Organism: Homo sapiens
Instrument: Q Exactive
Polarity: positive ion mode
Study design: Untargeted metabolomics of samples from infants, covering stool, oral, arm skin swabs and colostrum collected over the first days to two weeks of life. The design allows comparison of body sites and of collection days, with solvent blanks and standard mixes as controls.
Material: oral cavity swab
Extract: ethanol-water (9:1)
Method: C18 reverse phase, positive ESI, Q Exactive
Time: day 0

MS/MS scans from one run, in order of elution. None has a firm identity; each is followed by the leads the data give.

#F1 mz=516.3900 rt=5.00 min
57.0703;25 <C4H9+>|59.0496;17 <C3H7O+>|67.0546;15 <C5H7+>|69.0701;22 <C5H9+>|71.0859;30 <C5H11+>|81.0701;35 <C6H9+>|
83.0857;32 <C6H11+>|87.0441;50 <C4H7O2+>|89.0598;14|93.0699;22 <C7H9+>|95.0490;21 <C6H7O+>|95.0854;36 <C7H11+>|
97.0648;15 <C6H9O+>|97.1013;41 <C7H13+>|101.0597;17 <C5H9O2+>|107.0855;28 <C8H11+>|109.1012;25 <C8H13+>|111.0805;23 <C7H11O+>|
121.1014;23|123.0805;14|125.0960;60|131.0702;15 <C6H11O3+>|135.0809;20|135.1169;18 <C10H15+>|
153.0908;13 <C9H13O2+>|171.1015;15 <C9H15O3+>|189.1122;40 <C9H17O4+>|207.1012;16 <C12H15O3+>|227.1278;100 <C12H19O4+>|228.1316;12|
245.1384;75 <C12H21O5+>|311.2582;77 <C19H35O3+>|312.2631;20|447.3475;15|481.3536;36 <C28H49O6+ (loss of H2O + NH3)>|482.3553;12
-> Best ion formula, uncertain: C28H54NO7+.

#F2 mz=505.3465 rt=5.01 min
57.0705;7 <C4H9+>|59.0496;7 <C3H7O+>|67.0547;4 <C5H7+>|69.0702;10 <C5H9+>|71.0859;8 <C5H11+>|81.0701;12 <C6H9+>|
83.0491;4 <C5H7O+>|89.0598;10|93.0701;10 <C7H9+>|95.0492;4 <C6H7O+>|95.0854;12 <C7H11+>|97.0648;9 <C6H9O+>|
99.0441;7 <C5H7O2+>|101.0598;11 <C5H9O2+>|105.0700;4 <C8H9+>|107.0854;12 <C8H11+>|109.0652;4 <C7H9O+>|109.1012;15 <C8H13+>|
119.0855;11 <C9H11+>|121.1012;10|123.1168;7 <C9H15+>|125.0961;8|127.1122;4 <C8H15O+>|133.1013;11 <C10H13+>|
135.1172;7 <C10H15+>|139.0754;7 <C8H11O2+>|145.1013;7 <C11H13+>|147.1165;6 <C11H15+>|149.0959;4 <C10H13O+>|149.1328;7 <C11H17+>|
153.0916;4 <C9H13O2+>|159.1168;4 <C12H15+>|207.1370;4|313.2730;4 <C19H37O3+>|447.3477;4|505.3510;100 <precursor>
-> Best ion formula, uncertain: C28H50NaO6+. Another ion of the same compound would help confirm this.

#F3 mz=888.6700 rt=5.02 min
57.0340;100 <C3H5O+>|57.0703;3|59.0496;33 <C3H7O+>|69.0702;7 <C5H9+>|81.0700;8 <C6H9+>|85.1015;5 <C6H13+>|
87.0441;7 <C4H7O2+>|89.0598;17 <C4H9O2+>|97.0642;4|99.0801;26 <C6H11O+>|101.0962;4 <C6H13O+>|109.1011;4|
115.0752;13 <C6H11O2+>|117.0909;5 <C6H13O2+>|133.0858;7 <C6H13O3+>|157.1223;42 <C9H17O2+>|318.9953;4|365.3257;4|
412.2414;4|447.3489;6 <C28H47O4+>
-> Best ion formula, uncertain: C45H94NO15+.
Chance of each structure for C45H90O15 [M+NH4]+: C=CCOC(C)COC(C)COC(C)COC(C)COC(C)COC(C)COC(C)COC(C)COC(C)COC(C)COC(C)COC(C)COC(C)COC(C)CO (in silico): 0.10 | none of these: 0.90

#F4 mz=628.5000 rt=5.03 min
57.0703;44 <C4H9+>|59.0496;47 <C3H7O+>|69.0703;18 <C5H9+>|71.0858;53 <C5H11+>|73.0651;14 <C4H9O+>|81.0699;21 <C6H9+>|
85.1013;33 <C6H13+>|87.0442;17 <C4H7O2+>|89.0597;100 <C4H9O2+>|93.0699;13 <C7H9+>|95.0855;27 <C7H11+>|97.1014;7 <C7H13+>|
99.0806;6 <C6H11O+>|103.0755;40 <C5H11O2+>|107.0858;18 <C8H11+>|109.1012;15 <C8H13+>|117.0912;7 <C6H13O2+>|121.1012;7|
125.0961;15|133.0859;49 <C6H13O3+>|133.1017;13 <C10H13+>|135.0798;9|147.1169;6 <C11H15+>|149.0594;6 <C9H9O2+>|
149.0959;14 <C10H13O+>|163.1122;7 <C11H15O+>|165.0910;7 <C10H13O2+>|167.1072;7 <C10H15O2+>|177.1126;13 <C8H17O4+>|180.9895;8|
183.1019;7 <C10H15O3+>|195.1019;15 <C11H15O3+>|293.1747;15 <C17H25O4+>|333.1681;6|447.3480;15|448.3506;12
-> Ion C32H70NO10+, likely [M+NH4]+ of C32H66O10; structure open. Class: Organooxygen compounds.
Chance of each structure for C32H66O10 [M+NH4]+: CCCCCCCCCCCCCCOCCOCCOCCOCCOCCOCCOCCOCCOCCO: 0.30 | CCCCCCCCCCCCOCCCCOCCOCCOCCOCCOCCOCCOCCOCCO: 0.06 | none of these: 0.64

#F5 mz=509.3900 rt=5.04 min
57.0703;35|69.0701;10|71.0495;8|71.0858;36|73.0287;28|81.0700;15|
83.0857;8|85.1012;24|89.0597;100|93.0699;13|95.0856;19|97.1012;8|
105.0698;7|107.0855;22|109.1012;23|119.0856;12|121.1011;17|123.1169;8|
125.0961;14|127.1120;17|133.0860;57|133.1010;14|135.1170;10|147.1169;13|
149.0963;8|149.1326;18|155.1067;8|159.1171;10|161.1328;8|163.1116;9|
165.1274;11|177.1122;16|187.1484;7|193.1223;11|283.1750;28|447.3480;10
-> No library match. Formula: undetermined. Small ions: 161.1328 C12H17+, 159.1171 C12H15+, 149.1326 C11H17+, 147.1169 C11H15+, 135.1170 C10H15+, 133.1010 C10H13+, 123.1169 C9H15+, 119.0856 C9H11+, 109.1012 C8H13+, 107.0855 C8H11+, 105.0698 C8H9+, 97.1012 C7H13+, 95.0856 C7H11+, 93.0699 C7H9+, 89.0597 C4H9O2+, 85.1012 C6H13+, 83.0857 C6H11+, 81.0700 C6H9+, 73.0287 C3H5O2+, 71.0858 C5H11+, 69.0701 C5H9+, 57.0703 C4H9+.

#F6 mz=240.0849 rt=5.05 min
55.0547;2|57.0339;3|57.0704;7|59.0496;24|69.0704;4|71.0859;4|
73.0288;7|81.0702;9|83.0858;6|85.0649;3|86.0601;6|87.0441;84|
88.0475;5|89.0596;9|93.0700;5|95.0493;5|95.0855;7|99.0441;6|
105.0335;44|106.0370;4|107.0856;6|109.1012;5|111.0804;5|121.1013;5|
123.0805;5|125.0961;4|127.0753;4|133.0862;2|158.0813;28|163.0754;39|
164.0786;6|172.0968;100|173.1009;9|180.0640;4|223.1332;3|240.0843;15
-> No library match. Tentative formulas, best first: C11H14NO5+ (score 0.39, explains 93%). Small ions: 107.0856 C8H11+, 95.0855 C7H11+, 89.0596 C4H9O2+, 87.0441 C4H7O2+, 86.0601 C4H8NO+, 83.0858 C6H11+, 81.0702 C6H9+, 73.0288 C3H5O2+, 59.0496 C3H7O+, 57.0704 C4H9+.

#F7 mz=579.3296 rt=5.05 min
55.0183;5 <C3H3O+>|57.0339;2|57.0703;5 <C4H9+>|59.0496;10 <C3H7O+>|101.0233;4|117.0911;3|
134.9838;3|145.0049;7 <C5H6O3P+>|152.9948;20 <C3H6O5P+>|162.9791;21 <C4H4O5P+>|180.9897;99 <C4H6O6P+>|181.9928;4|
188.9946;4|191.0103;6 <C6H8O5P+>|199.0003;3|207.0053;5 <C6H8O6P+>|216.9896;11 <C7H6O6P+>|219.0055;17 <C7H8O6P+>|
235.0002;54 <C7H8O7P+>|236.0037;4|237.0523;15 <C8H14O6P+>|244.9845;20 <C8H6O7P+>|262.9948;100 <C8H8O8P+>|263.9982;8|
275.0674;3|291.0621;3|293.1142;6 <C12H22O6P+>|319.0575;19|320.0603;2|347.1257;2|
375.1206;7|393.1308;6 <C16H26O9P+>|447.3469;2|449.1935;8 <C20H34O9P+>
-> Best ion formula, uncertain: C28H52O10P+.

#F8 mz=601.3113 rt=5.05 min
89.0599;2|123.0051;2|177.0287;10 <C4H11NaO4P+>|179.0679;42 <C8H12NaO3+>|180.0715;4|202.9705;1|
213.0289;12 <C7H11NaO4P+>|215.0442;3 <C7H13NaO4P+>|231.0398;3 <C7H13NaO5P+>|233.0906;3|241.0245;3|259.0339;56 <C8H13NaO6P+>|
260.0372;4|287.1008;5 <C11H21NaO5P+>|315.0959;69 <C12H21NaO6P+>|316.1002;8|341.1134;2|369.1082;4 <C15H23NaO7P+>|
371.1232;2|397.1041;2|397.1786;2|399.1906;2|425.1725;2|427.1870;2|
443.1810;7 <C19H33NaO8P+>|471.1771;8 <C20H33NaO9P+>|499.2431;22|500.2455;5|501.2596;3|527.2382;17 <C24H41NaO9P+ (loss of C4H10O)>|
528.2447;5|545.2471;11 <C24H43NaO10P+ (loss of C4H8)>|546.2527;2|601.3116;100 <precursor>
-> Ion C28H51NaO10P+, likely [M+Na]+ of C28H51O10P; structure open.

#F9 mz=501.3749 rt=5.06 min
57.0704;17 <C4H9+>|69.0704;5 <C5H9+>|71.0857;14 <C5H11+>|73.0650;2 <C4H9O+>|81.0703;9 <C6H9+>|83.0860;3 <C6H11+>|
85.0648;3 <C5H9O+>|85.1014;8 <C6H13+>|89.0598;23|90.9770;3|93.0701;6 <C7H9+>|95.0494;5 <C6H7O+>|
95.0855;11 <C7H11+>|97.0649;3 <C6H9O+>|99.0444;6 <C5H7O2+>|107.0855;7 <C8H11+>|109.0653;7 <C7H9O+>|109.1015;8 <C8H13+>|
119.0859;2 <C9H11+>|121.0650;15 <C8H9O+>|123.0807;5|123.1168;3 <C9H15+>|125.0960;5|133.0858;13|
133.1012;3 <C10H13+>|135.1174;3 <C10H15+>|149.0968;3 <C10H13O+>|151.1120;2 <C10H15O+>|155.1064;3 <C9H15O2+>|165.0917;14 <C10H13O2+>|
191.1075;7 <C12H15O2+>|209.1177;2 <C12H17O3+>|283.2637;6 <C18H35O2+>|315.1792;12 <C14H28NaO6+>|447.3498;2|501.3759;100 <precursor>
-> [M+Na]+ of C26H54O7; a weak lead is 3,6,9,12,15,18-Hexaoxadotriacontan-1-ol, CCCCCCCCCCCCCCOCCOCCOCCOCCOCCOCCO or something close to it. Class: Organooxygen compounds. Another ion of the same compound would help confirm this.

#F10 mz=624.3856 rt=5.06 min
55.0184;4 <C3H3O+>|57.0703;7 <C4H9+>|69.0703;3|71.0858;3|81.0701;4|89.0598;5 <C4H9O2+>|
93.0700;4 <C7H9+>|109.1012;4|125.0960;3|133.0860;3|149.0965;3|152.9948;12 <C3H6O5P+>|
162.9792;13 <C4H4O5P+>|180.9897;87 <C4H6O6P+>|181.9932;3|191.0097;4 <C6H8O5P+>|198.9998;4 <C4H8O7P+>|216.9899;7 <C7H6O6P+>|
219.0057;14 <C7H8O6P+>|235.0003;39 <C7H8O7P+>|237.0527;16 <C8H14O6P+>|244.9846;18 <C8H6O7P+>|262.9948;100 <C8H8O8P+>|263.9989;6|
275.0682;3|291.0631;3|293.1141;8 <C12H22O6P+>|319.0573;21 <C12H16O8P+>|349.1778;4|375.1208;14|
393.1305;7|447.3490;4|449.1932;24|450.1974;5|505.2549;7|579.3290;3
-> Best ion formula, uncertain: C30H59NO10P+.

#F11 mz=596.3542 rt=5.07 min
55.0184;2|57.0705;11 <C4H9+>|71.0858;6 <C5H11+>|81.0700;4 <C6H9+>|85.1013;2|87.0441;4 <C4H7O2+>|
89.0233;5 <C3H5O3+>|89.0598;13 <C4H9O2+>|95.0856;5 <C7H11+>|99.0076;16 <C4H3O3+>|107.0855;2|109.1012;4|
133.0857;5 <C6H13O3+>|133.1013;2|151.1120;2|152.9949;20 <C3H6O5P+>|162.9792;22 <C4H4O5P+>|177.1121;2|
180.9897;100 <C4H6O6P+>|181.9930;5|198.9998;4 <C4H8O7P+>|216.9900;4|219.0050;7 <C7H8O6P+>|235.0000;20 <C7H8O7P+>|
237.0522;15 <C8H14O6P+>|244.9844;9 <C8H6O7P+>|262.9948;44 <C8H8O8P+>|263.9984;4|278.9895;5 <C8H8O9P+>|293.1143;6 <C12H22O6P+>|
319.0577;10 <C12H16O8P+>|375.1190;7|393.1302;5|447.3499;4|449.1954;12
-> Ion C28H55NO10P+, likely [M+NH4]+ of C28H51O10P; structure open.
Chance of each structure for C28H51O10P [M+NH4]+: CCCCOC(=O)CC(C(=O)OCCCC)P(=O)(OCCCC)C(CC(=O)OCCCC)C(=O)OCCCC (in silico): 0.16 | none of these: 0.84

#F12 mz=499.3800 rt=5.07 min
57.0704;24 <C4H9+>|67.0547;6 <C5H7+>|69.0704;6 <C5H9+>|71.0858;21 <C5H11+>|73.0290;6 <C3H5O2+>|81.0699;12 <C6H9+>|
83.0859;8 <C6H11+>|85.1014;13 <C6H13+>|87.0444;8 <C4H7O2+>|89.0598;33|90.9766;58|93.0699;10 <C7H9+>|
95.0494;8 <C6H7O+>|95.0855;14 <C7H11+>|97.0646;6 <C6H9O+>|97.1016;7 <C7H13+>|99.0442;11 <C5H7O2+>|101.0598;5 <C5H9O2+>|
107.0862;8 <C8H11+>|109.0653;8 <C7H9O+>|109.1013;10 <C8H13+>|111.0806;7 <C7H11O+>|121.0647;11 <C8H9O+>|121.1015;6|
123.1173;6 <C9H15+>|125.0966;6|133.0861;22|145.1021;6 <C11H13+>|158.9641;34|165.0918;9 <C10H13O2+>|
177.1128;6|191.1080;8 <C12H15O2+>|226.9515;48|283.2620;11 <C18H35O2+>|315.1799;10|499.3787;100 <precursor>
-> Best ion formula, uncertain: C32H51O4+. A better scan would help confirm this.

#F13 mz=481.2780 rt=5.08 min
55.0546;4|57.0341;4|57.0704;42 <C4H9+>|69.0703;12 <C5H9+>|71.0858;45 <C5H11+>|73.0651;6 <C4H9O+>|
81.0699;14 <C6H9+>|83.0856;10 <C6H11+>|85.1014;23 <C6H13+>|87.0441;85 <C4H7O2+>|88.0476;7|89.0598;100 <C4H9O2+>|
90.9766;4|93.0699;10 <C7H9+>|95.0490;7 <C6H7O+>|95.0857;17 <C7H11+>|97.1012;10 <C7H13+>|99.0437;9 <C5H7O2+>|
107.0856;8 <C8H11+>|109.0645;4|109.1010;13 <C8H13+>|113.0597;9 <C6H9O2+>|121.1011;9|125.0960;11|
131.0705;7 <C6H11O3+>|133.0860;46 <C6H13O3+>|133.1012;9 <C10H13+>|135.1168;4|147.1167;7 <C11H15+>|175.1115;7 <C12H15O+>|
177.1122;19 <C8H17O4+>|195.1226;10 <C8H19O5+>|239.1480;7 <C10H23O6+>|283.1741;17 <C12H27O7+>|447.3489;9|465.3770;10
-> Ion C24H42NaO8+, likely [M+Na]+ of C24H42O8; structure open. Class: Carboxylic acids and derivatives. Another ion of the same compound would help confirm this.

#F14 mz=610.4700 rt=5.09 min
57.0704;21 <C4H9+>|59.0496;100 <C3H7O+>|69.0701;15 <C5H9+>|71.0859;21 <C5H11+>|81.0698;27 <C6H9+>|89.0599;40|
93.0701;23 <C7H9+>|95.0855;28 <C7H11+>|99.0804;16 <C6H11O+>|101.0597;14 <C5H9O2+>|107.0856;22 <C8H11+>|109.1013;26 <C8H13+>|
111.0803;19 <C7H11O+>|117.0909;27 <C6H13O2+>|121.1011;16|123.0802;15|125.0963;32|133.0859;23|
133.1008;30 <C10H13+>|137.0961;19 <C9H13O+>|145.1013;16 <C11H13+>|149.0959;34 <C10H13O+>|151.1119;28 <C10H15O+>|153.0909;31 <C9H13O2+>|
159.1167;14 <C12H15+>|165.0904;22 <C10H13O2+>|167.1069;52 <C10H15O2+>|183.1016;76 <C10H15O3+>|195.1017;84 <C11H15O3+>|213.1120;16 <C11H17O4+>|
215.1282;21 <C11H19O4+>|277.1794;41 <C17H25O3+>|295.1891;55 <C17H27O4+>|395.3669;19|413.3771;25 <C29H49O+>|447.3458;17 <C28H47O4+>
-> Best ion formula, uncertain: C35H64NO7+.
Chance of each structure for C35H60O7 [M+NH4]+: CCCCCCCCCCCCC(O)C1CCC(C(O)CCCCC(=O)CC2CCCC(CC3=CC(C)OC3=O)O2)O1: 0.20 | CCCCCCCCC(O)C1CCC(C2CCC(C(O)CCCCC(=O)CCCCCCCC3=CC(C)OC3=O)O2)O1: 0.05 | none of these: 0.75

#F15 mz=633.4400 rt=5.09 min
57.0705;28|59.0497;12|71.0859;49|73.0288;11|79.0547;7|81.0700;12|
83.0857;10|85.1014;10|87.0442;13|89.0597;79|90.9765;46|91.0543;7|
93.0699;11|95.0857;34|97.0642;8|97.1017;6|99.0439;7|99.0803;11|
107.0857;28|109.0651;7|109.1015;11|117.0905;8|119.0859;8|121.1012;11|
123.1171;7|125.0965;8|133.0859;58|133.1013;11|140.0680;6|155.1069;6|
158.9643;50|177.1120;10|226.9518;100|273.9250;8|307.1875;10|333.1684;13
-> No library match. Formula: undetermined. Small ions: 133.1013 C10H13+, 123.1171 C9H15+, 119.0859 C9H11+, 109.1015 C8H13+, 107.0857 C8H11+, 97.1017 C7H13+, 95.0857 C7H11+, 93.0699 C7H9+, 91.0543 C7H7+, 89.0597 C4H9O2+, 87.0442 C4H7O2+, 85.1014 C6H13+, 83.0857 C6H11+, 81.0700 C6H9+, 79.0547 C6H7+, 73.0288 C3H5O2+, 71.0859 C5H11+, 59.0497 C3H7O+, 57.0705 C4H9+.

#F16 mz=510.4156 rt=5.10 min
57.0704;31 <C4H9+>|59.0497;9 <C3H7O+>|69.0702;19 <C5H9+>|71.0858;39 <C5H11+>|73.0286;33 <C3H5O2+>|81.0700;21 <C6H9+>|
83.0856;11 <C6H11+>|85.1012;24 <C6H13+>|89.0597;100|93.0698;16 <C7H9+>|95.0855;29 <C7H11+>|99.0442;15 <C5H7O2+>|
107.0855;28 <C8H11+>|109.1012;36 <C8H13+>|119.0856;13 <C9H11+>|121.1011;25|125.0963;16|127.1118;18 <C8H15O+>|
133.0859;52|133.1009;16 <C10H13+>|135.1166;15 <C10H15+>|147.1167;20 <C11H15+>|149.1326;22 <C11H17+>|155.1064;9 <C9H15O2+>|
159.1167;10 <C12H15+>|163.1119;11 <C11H15O+>|165.1273;12 <C11H17O+>|177.1121;15|177.1637;15 <C13H21+>|193.1581;10 <C13H21O+>|
201.1640;10 <C15H21+>|203.1794;15 <C15H23+>|283.1744;16|309.2781;28 <C20H37O2+>|439.3585;10 <C30H47O2+ (loss of H9NO3)>|447.3466;13 <C28H47O4+ (loss of C2H9NO)>
-> Ion C30H56NO5+, likely [M+NH4]+ of C30H52O5; structure open.
